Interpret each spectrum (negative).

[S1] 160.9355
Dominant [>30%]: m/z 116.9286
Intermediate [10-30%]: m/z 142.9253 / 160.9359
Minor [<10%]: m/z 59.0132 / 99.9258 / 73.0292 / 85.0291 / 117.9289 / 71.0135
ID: Reads as inorganic or metal-containing ion. tR 12.7 min. CE 40.

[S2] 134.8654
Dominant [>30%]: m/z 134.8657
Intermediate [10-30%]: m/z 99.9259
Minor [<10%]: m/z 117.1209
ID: Reads as inorganic or metal-containing ion. This scan alone may not settle the call. The spectrum may be mixed. tR 12.7 min. CE 40.

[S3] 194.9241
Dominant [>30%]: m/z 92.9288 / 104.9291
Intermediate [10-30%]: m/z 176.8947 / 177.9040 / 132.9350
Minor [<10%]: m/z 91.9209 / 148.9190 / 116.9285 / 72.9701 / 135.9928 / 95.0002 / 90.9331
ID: Reads as inorganic or metal-containing ion. tR 12.7 min. CE 40.

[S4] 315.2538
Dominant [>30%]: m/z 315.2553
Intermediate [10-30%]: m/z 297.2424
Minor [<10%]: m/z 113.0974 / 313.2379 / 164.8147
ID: Composition C18H35O4-; not identified further. tR 12.7 min. CE 40.

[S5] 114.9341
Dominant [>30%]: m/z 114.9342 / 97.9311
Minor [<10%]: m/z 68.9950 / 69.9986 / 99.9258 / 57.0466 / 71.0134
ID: Reads as inorganic or metal-containing ion. This scan alone may not settle the call. tR 12.7 min. CE 40.

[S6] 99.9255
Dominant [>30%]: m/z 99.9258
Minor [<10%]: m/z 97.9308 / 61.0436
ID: Reads as inorganic or metal-containing ion. This scan alone may not settle the call. tR 12.7 min. CE 40.

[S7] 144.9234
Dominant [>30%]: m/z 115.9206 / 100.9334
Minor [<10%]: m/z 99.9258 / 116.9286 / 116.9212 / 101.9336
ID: Reads as inorganic or metal-containing ion. tR 12.7 min. CE 40.

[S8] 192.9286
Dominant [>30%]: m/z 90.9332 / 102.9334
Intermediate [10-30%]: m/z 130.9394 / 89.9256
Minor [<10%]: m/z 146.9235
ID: Reads as inorganic or metal-containing ion. tR 12.7 min. CE 40.

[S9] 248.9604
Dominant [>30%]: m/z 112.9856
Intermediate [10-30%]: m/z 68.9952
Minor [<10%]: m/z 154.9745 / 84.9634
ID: Reads as inorganic or metal-containing ion. tR 12.7 min. CE 40.

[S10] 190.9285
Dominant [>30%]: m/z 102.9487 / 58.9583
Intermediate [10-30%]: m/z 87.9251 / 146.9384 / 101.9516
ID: Reads as inorganic or metal-containing ion. tR 12.7 min. CE 40.

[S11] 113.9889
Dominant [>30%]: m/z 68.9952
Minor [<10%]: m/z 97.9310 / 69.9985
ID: [M-H]- of C2HF3O2, probably Trifluoroacetic acid, O=C(O)C(F)(F)F. Likely class: Carboxylic acids and derivatives. The selected precursor is its M+1 isotope peak. tR 12.8 min. CE 40.

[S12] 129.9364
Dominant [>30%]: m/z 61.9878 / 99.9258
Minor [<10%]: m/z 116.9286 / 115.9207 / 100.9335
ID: Reads as inorganic or metal-containing ion. tR 12.8 min. CE 40.

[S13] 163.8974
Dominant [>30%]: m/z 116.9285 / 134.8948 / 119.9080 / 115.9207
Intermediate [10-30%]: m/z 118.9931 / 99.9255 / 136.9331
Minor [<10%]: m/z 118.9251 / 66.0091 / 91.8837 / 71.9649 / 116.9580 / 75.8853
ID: Reads as inorganic or metal-containing ion. tR 12.8 min. CE 40.

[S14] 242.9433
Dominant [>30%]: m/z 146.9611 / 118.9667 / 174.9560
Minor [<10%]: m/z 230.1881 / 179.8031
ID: Reads as inorganic or metal-containing ion. This scan alone may not settle the call. tR 12.8 min. CE 40.

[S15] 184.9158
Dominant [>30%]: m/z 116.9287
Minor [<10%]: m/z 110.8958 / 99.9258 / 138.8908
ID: Reads as inorganic or metal-containing ion. tR 12.8 min. CE 40.

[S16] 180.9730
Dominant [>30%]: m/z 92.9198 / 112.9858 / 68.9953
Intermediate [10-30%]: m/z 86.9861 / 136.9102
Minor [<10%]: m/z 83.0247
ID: Tentative composition C3HF3NaO4-. Another ion of the same compound would help confirm this. tR 12.8 min. CE 40.
Assigned peaks: 112.9858: C2F3O2- (loss of CHNaO2); 86.9861: CHFNaO2- (loss of C2F2O2); 68.9953: CF3-

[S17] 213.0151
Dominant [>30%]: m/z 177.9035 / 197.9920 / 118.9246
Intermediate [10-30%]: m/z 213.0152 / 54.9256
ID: Tentative composition C7H5N2O6-. This scan alone may not settle the call. Much of the strong signal is not assigned to this ion. tR 12.8 min. CE 40.

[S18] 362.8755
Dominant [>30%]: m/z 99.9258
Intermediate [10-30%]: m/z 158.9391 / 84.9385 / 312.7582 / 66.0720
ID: Reads as inorganic or metal-containing ion. tR 12.8 min. CE 40.

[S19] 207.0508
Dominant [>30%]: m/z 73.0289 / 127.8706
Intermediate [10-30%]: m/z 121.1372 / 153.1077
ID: Composition C7H11O7-; not identified further. tR 12.9 min. CE 40.

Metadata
Organism: Canis lupus familiaris
MS platform: Thermo Q Exactive Orbitrap
Sample: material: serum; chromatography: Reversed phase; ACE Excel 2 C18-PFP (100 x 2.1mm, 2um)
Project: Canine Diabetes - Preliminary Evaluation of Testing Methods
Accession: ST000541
